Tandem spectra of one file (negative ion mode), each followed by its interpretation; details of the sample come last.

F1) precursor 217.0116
43.019:14 [C2H3O- loss of C2H7O7P]
89.023:100 [C3H5O3- loss of CH5O5P]
115.020:2
Which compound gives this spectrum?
Ion formula probably C4H10O8P-. Possibly formed in the source. Observed at 234 s.

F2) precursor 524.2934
78.958:12 [O3P-]
152.998:98
155.045:6
171.006:7 [C3H8O6P-]
437.265:100 [C21H42O7P- loss of C3H5NO2]
438.274:3
524.288:11
Best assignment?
Likely the lipid LPS 18:0 (C24H48NO9P, [M-H]-). Observed at 235 s.

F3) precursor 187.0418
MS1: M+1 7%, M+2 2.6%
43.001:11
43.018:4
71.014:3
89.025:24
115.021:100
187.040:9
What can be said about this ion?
Tentative formulas, best first: C8H11O3S-, score 0.87. The first would be C8H12O3S as [M-H]-. Assuming C8H11O3S-: fragment formulas: 115.021 C5H7OS-, 89.025 C3H5O3-. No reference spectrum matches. Observed at 236 s.

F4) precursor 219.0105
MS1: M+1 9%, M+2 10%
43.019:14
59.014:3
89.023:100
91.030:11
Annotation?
By mass alone: 89.023 C3H5O3-, 43.019 C2H3O-. Possible markers: 89.023 (lactate). Tentative formulas, best first: C11H7O3S-, score 0.62. The first would be C11H8O3S as [M-H]-. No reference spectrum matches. Observed at 236 s.

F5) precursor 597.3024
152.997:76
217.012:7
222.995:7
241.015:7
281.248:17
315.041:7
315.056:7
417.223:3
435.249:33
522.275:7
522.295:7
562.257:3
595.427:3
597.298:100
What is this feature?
Composition C27H50O12P-; not identified further. Observed at 237 s.

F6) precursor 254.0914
41.014:4
41.997:11 [CNO-]
43.019:4
59.015:100 [C2H3O2- loss of C7H9N5O2]
68.023:4
84.018:8
84.023:4
89.023:33 [C3H5O3- loss of C6H7N5O]
106.044:8
111.031:45
122.028:4
137.037:4
137.047:19 [C5H5N4O- loss of C4H7NO3]
149.047:8 [C6H5N4O- loss of C3H7NO3]
Identity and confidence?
Ion formula probably C9H12N5O4-. Observed at 238 s.

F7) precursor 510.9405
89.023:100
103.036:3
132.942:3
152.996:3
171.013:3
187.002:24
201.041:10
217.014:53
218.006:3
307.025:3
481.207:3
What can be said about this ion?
By mass alone: 89.023 C3H5O3-. Possible markers: 89.023 (lactate). Tentative formulas, best first: C16H12ClO13S2-, score 0.15. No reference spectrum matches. Observed at 238 s.

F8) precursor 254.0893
41.016:11
41.998:23 [CNO-]
59.013:100 [C2H3O2- loss of C7H9N5O2]
68.025:11
84.019:6
89.023:23 [C3H5O3- loss of C6H7N5O]
95.022:6
106.042:11
111.030:76
122.034:11 [C5H4N3O- loss of C4H8N2O3]
137.050:28
149.048:11
165.041:6 [C6H5N4O2- loss of C3H7NO2]
180.049:17
Which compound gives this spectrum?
Ion formula probably C9H12N5O4-. Observed at 238 s.

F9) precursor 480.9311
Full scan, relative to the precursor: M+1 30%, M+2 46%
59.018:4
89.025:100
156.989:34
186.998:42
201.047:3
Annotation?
Tentative formulas, best first: C15H10ClO12S2-, score 0.27. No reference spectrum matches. Observed at 238 s.

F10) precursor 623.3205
78.963:20
89.023:20 [C3H5O3-]
152.989:40
153.004:40 [C3H5O7-]
216.999:20 [C7H5O8-]
217.020:40
218.013:20
241.004:40
307.256:80
315.049:80
409.234:100
443.253:40 [C23H40O6P- loss of C6H12O6]
What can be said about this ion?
A weak lead: LPI 20:2, C29H53O12P, [M-H]-. Observed at 239 s.

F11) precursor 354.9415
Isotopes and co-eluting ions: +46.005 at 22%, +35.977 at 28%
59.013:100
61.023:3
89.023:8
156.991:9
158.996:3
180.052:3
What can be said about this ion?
By mass alone: 89.023 C3H5O3-, 59.013 C2H3O2-. No confident formula. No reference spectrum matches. Observed at 239 s.

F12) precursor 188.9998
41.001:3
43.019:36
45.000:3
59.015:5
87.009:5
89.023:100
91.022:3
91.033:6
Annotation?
By mass alone: 89.023 C3H5O3-, 43.019 C2H3O-. Possible markers: 89.023 (lactate). Tentative formulas, best first: C3H10O5PS-, score 0.27. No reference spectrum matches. Observed at 240 s.

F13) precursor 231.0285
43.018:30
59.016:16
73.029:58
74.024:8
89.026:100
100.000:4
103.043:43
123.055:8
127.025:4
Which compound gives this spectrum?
Tentative formulas, best first: C6H8N4O4P-, score 0.51; C7H8ClN4O3-, score 0.24. The first would be C6H9N4O4P as [M-H]-. Assuming C6H8N4O4P-: assigned ions: 123.055 C6H7N2O-, 43.018 C2H3O-. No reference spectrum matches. Observed at 240 s.

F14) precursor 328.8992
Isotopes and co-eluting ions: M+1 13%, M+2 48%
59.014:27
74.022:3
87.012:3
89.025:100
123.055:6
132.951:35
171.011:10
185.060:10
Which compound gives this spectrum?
Probably not a sample metabolite as such: salt cluster ion, C4H9O8ClPK2-. This scan alone may not settle the call. Observed at 240 s.

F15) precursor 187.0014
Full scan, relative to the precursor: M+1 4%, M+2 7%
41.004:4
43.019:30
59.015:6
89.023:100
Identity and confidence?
Composition C8H4NaO4-; not identified further. This ion alone may not settle the call. Much of the strong signal is not assigned to this ion. Observed at 241 s.

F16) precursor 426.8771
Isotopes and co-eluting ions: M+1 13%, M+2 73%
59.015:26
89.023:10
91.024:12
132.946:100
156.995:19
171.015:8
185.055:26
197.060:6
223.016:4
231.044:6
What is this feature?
By mass alone: 89.023 C3H5O3-, 59.015 C2H3O2-. No confident formula. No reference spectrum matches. Observed at 241 s.

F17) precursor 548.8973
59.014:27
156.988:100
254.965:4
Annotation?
Probably not a sample metabolite as such: salt cluster ion, C6H8O14F6P2Na3-. Observed at 241 s.

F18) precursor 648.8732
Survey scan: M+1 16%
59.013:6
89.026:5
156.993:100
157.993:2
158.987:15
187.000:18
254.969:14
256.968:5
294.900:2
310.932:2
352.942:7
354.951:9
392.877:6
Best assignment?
Probably not a sample metabolite as such: salt cluster ion, C11H13O18Na6K2-. Observed at 241 s.

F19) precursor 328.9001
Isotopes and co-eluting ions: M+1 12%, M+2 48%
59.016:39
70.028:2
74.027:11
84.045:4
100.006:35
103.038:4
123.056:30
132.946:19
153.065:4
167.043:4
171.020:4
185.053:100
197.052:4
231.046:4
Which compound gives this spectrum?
Probably not a sample metabolite as such: salt cluster ion, C4H9O8ClPK2-. This scan alone may not settle the call. Observed at 242 s.

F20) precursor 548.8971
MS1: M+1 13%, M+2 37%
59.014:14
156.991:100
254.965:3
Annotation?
Probably not a sample metabolite as such: salt cluster ion, C6H8O14F6P2Na3-. Observed at 242 s.

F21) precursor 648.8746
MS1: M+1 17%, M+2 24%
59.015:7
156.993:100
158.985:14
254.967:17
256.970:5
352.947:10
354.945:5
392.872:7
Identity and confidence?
Probably not a sample metabolite as such: salt cluster ion, C11H13O18Na6K2-. Observed at 242 s.

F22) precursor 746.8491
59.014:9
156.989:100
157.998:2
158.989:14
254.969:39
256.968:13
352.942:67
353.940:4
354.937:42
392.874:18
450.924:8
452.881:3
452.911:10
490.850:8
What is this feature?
Probably not a sample metabolite as such: salt cluster ion, C11H16O22PNa6K2-. Observed at 242 s.

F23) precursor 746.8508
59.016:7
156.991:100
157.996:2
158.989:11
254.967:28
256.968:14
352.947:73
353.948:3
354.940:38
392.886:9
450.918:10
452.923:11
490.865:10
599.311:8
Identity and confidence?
Probably not a sample metabolite as such: salt cluster ion, C11H16O22PNa6K2-. Observed at 243 s.

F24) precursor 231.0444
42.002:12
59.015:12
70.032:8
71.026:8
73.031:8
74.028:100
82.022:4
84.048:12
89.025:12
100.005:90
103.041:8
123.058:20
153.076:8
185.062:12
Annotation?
By mass alone: 100.005 C3H2NO3-, 71.026 C2H3N2O-, 59.015 C2H3O2-. No confident formula. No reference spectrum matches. Observed at 243 s.

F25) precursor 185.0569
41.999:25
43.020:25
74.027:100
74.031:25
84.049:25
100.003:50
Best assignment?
Composition C7H9N2O4-; not identified further. This scan alone may not settle the call. Much of the strong signal is not assigned to this ion. Observed at 244 s.

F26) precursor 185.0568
41.997:12 [CNO- loss of C6H9NO3]
57.031:12
59.014:100 [C2H3O2- loss of C5H6N2O2]
61.014:12
74.028:49
87.006:12
100.000:12
Which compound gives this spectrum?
Ion formula probably C7H9N2O4-. Observed at 244 s.

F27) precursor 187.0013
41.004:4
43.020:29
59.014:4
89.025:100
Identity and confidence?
Ion formula probably C8H4NaO4-. This ion alone may not settle the call. Much of the strong signal is not assigned to this ion. Observed at 244 s.

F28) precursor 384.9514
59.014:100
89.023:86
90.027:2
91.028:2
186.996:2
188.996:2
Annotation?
By mass alone: 89.023 C3H5O3-, 59.014 C2H3O2-. Possible markers: 89.023 (lactate). No confident formula. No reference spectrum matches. Observed at 245 s.

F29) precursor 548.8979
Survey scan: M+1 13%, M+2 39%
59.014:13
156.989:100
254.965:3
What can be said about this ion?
Probably not a sample metabolite as such: salt cluster ion, C6H8O14F6P2Na3-. Observed at 245 s.

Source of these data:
Organism or sample type: Homo sapiens
Mass spectrometer: ABI Sciex 6600 TripleTOF
Strain: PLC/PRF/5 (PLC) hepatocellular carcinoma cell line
Material: Cultured cells
Genotype: circLARP2 knockout
This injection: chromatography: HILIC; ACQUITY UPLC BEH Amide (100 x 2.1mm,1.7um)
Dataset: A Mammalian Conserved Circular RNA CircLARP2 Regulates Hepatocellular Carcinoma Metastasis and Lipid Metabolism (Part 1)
